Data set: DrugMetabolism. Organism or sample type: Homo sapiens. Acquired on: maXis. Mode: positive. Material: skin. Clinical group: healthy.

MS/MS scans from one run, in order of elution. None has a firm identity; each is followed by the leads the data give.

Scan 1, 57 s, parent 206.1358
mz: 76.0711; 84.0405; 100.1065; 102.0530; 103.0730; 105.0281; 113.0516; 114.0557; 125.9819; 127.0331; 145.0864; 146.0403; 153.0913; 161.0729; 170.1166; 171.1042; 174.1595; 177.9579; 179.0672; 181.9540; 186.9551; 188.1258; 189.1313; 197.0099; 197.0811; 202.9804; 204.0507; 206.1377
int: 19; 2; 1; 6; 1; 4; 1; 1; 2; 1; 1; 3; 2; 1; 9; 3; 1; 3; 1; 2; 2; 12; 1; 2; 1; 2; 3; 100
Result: Precursor loses H2O to 188.1258. Fragments with one fitting formula: 102.0530 C4H8NO2+.

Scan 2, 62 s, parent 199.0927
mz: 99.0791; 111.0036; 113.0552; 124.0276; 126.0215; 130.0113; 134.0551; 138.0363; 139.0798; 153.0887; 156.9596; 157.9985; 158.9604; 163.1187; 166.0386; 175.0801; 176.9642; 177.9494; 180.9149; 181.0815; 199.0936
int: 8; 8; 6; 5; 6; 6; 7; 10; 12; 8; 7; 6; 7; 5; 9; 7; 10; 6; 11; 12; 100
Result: Composition C8H16NaO4+; not identified further. Another ion of the same compound would help confirm this.

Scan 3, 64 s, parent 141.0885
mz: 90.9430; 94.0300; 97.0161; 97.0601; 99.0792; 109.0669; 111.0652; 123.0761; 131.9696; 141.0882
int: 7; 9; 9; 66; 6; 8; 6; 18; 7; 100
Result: Ion formula probably C6H14NaO2+. A better scan would help confirm this.
